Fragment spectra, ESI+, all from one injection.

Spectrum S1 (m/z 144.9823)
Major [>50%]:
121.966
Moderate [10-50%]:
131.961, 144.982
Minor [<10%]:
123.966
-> Likely inorganic or metal-containing ion. It comes off at 10.5 min.

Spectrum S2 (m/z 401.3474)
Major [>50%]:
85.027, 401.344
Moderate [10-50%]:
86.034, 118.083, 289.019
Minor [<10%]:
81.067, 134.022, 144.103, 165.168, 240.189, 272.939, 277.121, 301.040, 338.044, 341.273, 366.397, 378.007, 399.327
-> Best ion formula, uncertain: C23H46NO4+. The selected precursor is its M+1 isotope peak. It comes off at 6.2 min.

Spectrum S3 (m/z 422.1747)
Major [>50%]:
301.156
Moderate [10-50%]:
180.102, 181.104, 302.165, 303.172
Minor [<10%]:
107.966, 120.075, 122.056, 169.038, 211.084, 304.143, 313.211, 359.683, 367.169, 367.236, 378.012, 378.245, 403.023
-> Ranked ion formulas (unconfirmed): C20H28N3O5S+ (score 0.15, explains 71%). It comes off at 3.0 min.

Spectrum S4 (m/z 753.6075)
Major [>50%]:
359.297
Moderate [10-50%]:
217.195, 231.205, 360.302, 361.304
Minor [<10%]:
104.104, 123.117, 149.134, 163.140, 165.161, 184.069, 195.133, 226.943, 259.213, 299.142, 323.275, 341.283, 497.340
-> Best ion formula, uncertain: C48H81O6+. It comes off at 6.1 min.
Assigned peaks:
- 123.117 C9H15+
- 149.134 C11H17+
- 217.195 C16H25+
- 299.142 C22H19O+
- 323.275 C24H35+
- 341.283 C24H37O+
- 359.297 C24H39O2+

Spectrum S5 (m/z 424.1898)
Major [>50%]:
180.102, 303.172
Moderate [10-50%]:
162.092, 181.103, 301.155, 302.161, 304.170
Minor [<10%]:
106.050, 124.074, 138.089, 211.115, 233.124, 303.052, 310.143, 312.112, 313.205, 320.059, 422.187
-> By mass alone: 106.050 C3H8NO3+. It comes off at 3.0 min.

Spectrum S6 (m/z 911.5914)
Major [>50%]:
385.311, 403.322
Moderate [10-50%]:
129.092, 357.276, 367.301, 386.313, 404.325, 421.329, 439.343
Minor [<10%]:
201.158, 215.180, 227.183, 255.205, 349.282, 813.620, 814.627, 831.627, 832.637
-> By mass alone: 129.092 C7H13O2+. It comes off at 4.4 min.

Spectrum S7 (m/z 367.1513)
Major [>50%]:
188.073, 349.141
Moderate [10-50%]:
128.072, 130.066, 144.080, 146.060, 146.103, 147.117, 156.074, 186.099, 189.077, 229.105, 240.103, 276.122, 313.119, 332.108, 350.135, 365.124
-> Ion formula C17H23N2O7+; adduct and structure open. This scan alone may not settle the call. It comes off at 0.8 min.
Assigned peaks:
- 130.066 C9H8N+
- 144.080 C10H10N+
- 146.060 C9H8NO+
- 147.117 C11H15+
- 229.105 C6H17N2O7+
- 240.103 C15H14NO2+
- 276.122 C15H18NO4+
- 313.119 C17H17N2O4+
- 349.141 C17H21N2O6+

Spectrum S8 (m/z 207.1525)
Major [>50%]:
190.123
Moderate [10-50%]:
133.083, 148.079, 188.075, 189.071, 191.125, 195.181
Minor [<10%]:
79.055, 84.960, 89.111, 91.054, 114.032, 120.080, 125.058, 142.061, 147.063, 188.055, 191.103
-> Neutral losses: C3H9N to 148.079. It comes off at 1.2 min.

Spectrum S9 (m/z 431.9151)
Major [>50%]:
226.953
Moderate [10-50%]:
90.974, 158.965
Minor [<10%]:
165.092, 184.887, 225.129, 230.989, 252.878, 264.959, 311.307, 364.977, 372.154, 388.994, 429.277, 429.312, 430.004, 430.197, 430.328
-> Likely inorganic or metal-containing ion. It comes off at 9.9 min.

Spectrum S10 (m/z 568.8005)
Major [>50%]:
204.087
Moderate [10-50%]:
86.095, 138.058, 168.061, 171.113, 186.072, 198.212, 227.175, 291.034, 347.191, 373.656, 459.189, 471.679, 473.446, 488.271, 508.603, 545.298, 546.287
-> By mass alone: 86.095 C5H12N+. It comes off at 2.7 min.

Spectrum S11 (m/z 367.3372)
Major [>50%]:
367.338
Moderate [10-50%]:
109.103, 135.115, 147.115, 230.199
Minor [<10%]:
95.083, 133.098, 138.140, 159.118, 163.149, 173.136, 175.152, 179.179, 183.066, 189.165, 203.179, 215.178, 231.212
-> Best ion formula, uncertain: C27H43+. This scan alone may not settle the call. It comes off at 7.3 min.

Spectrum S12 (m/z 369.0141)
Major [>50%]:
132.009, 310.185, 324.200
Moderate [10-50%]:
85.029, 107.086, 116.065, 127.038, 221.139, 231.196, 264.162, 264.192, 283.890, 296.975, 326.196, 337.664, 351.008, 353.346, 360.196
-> By mass alone: 107.086 C8H11+, 85.029 C4H5O2+. It comes off at 5.0 min.

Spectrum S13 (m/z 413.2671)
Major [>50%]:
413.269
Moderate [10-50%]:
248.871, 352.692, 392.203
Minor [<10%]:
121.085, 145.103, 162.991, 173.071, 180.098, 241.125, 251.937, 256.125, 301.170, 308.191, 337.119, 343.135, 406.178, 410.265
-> Ion formula C24H38NaO4+; adduct and structure open. This ion alone may not settle the call. It comes off at 3.9 min.

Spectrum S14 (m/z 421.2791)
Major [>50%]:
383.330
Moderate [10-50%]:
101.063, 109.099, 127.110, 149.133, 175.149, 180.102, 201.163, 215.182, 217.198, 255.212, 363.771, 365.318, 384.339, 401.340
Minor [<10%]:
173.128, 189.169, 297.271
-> By mass alone: 149.133 C11H17+. It comes off at 5.3 min.

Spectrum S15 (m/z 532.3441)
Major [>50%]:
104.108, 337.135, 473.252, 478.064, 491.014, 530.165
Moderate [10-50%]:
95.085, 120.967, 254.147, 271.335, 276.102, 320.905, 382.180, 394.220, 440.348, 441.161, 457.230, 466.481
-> By mass alone: 104.108 C5H14NO+, 95.085 C7H11+. It comes off at 6.6 min.

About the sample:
Sample origin: Homo sapiens
Instrument: impact
Study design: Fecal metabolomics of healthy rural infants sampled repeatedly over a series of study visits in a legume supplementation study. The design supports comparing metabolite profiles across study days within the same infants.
Extract: ethanol-water (9:1)
Material: feces
Clinical group: healthy
Time: day 2
Method: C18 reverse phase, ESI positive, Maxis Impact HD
Data set: Malawi Legume Study
